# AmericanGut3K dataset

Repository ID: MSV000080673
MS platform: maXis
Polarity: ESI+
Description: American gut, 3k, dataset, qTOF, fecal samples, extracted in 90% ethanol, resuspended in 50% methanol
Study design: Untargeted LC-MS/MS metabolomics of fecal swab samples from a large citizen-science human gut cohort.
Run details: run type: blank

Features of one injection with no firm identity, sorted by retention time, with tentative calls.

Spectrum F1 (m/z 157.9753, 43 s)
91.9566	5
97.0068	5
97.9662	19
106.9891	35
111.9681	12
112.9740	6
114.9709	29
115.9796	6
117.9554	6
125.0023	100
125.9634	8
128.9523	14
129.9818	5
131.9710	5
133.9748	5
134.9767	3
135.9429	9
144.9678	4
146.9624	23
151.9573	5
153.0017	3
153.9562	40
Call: Reads as inorganic or metal-containing ion. (p = 0.80)

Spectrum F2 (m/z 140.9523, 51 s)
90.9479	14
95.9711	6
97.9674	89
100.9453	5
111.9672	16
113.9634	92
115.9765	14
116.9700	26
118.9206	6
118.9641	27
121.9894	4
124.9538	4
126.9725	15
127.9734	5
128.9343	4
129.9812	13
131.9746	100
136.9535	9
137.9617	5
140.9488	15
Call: Reads as inorganic or metal-containing ion. (p = 0.80)

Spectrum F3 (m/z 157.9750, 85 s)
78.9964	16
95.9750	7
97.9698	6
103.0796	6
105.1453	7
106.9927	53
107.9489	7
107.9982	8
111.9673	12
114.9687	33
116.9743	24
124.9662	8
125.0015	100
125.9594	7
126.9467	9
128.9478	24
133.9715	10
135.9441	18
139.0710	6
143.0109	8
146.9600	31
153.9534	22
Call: Probably not a sample metabolite as such: calcium adduct ion, CaC3H4NO4+. (p = 0.65)

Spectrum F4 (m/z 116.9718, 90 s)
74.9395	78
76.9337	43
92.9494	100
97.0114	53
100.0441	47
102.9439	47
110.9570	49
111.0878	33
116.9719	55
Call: Reads as inorganic or metal-containing ion. (p = 0.80)

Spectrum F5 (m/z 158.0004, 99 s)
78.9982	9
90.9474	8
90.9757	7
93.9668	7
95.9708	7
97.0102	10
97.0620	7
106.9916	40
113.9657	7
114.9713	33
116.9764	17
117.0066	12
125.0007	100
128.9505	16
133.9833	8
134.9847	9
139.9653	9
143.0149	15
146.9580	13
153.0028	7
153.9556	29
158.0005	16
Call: Reads as inorganic or metal-containing ion. A better scan would help confirm this. (p = 0.76)

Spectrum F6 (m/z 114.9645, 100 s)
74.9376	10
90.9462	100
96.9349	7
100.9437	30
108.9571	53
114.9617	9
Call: Reads as inorganic or metal-containing ion. (p = 0.80)

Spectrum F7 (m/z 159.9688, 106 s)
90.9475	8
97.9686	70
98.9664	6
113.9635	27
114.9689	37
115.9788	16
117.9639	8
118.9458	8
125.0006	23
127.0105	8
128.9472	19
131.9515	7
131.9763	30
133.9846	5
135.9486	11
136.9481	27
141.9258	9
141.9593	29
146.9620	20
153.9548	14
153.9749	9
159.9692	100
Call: Reads as inorganic or metal-containing ion. (p = 0.80)

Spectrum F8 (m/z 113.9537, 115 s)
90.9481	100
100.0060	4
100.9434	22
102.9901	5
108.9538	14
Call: Reads as inorganic or metal-containing ion. (p = 0.80)

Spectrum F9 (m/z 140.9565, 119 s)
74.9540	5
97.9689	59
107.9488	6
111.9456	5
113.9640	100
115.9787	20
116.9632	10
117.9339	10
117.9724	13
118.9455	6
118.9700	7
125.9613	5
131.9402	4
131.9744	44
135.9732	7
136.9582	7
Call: Reads as inorganic or metal-containing ion. (p = 0.80)

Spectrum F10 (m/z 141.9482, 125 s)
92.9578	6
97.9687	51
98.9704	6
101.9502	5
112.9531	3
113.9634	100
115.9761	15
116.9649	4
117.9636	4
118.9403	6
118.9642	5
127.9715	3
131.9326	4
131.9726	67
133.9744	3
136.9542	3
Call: Reads as inorganic or metal-containing ion. (p = 0.80)

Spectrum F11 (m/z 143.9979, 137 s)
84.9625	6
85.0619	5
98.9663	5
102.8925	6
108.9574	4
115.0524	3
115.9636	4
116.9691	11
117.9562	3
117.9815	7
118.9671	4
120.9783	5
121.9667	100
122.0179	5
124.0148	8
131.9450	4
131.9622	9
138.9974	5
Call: Reads as inorganic or metal-containing ion. (p = 0.80)

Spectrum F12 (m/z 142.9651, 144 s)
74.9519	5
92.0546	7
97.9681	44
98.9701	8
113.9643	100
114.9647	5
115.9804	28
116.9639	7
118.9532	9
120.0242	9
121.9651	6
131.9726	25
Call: Reads as inorganic or metal-containing ion. (p = 0.80)

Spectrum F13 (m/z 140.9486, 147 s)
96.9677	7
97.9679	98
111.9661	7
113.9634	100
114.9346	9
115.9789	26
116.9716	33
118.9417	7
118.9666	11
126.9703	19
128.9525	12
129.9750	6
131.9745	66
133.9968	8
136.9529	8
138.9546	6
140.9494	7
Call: Reads as inorganic or metal-containing ion. (p = 0.80)

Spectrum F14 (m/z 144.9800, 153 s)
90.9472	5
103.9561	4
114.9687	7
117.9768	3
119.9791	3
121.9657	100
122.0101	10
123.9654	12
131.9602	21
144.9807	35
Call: Reads as inorganic or metal-containing ion. (p = 0.80)

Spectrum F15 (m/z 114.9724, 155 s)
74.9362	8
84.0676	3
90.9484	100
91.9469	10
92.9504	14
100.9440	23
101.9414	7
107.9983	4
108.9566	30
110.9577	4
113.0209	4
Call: Reads as inorganic or metal-containing ion. (p = 0.80)
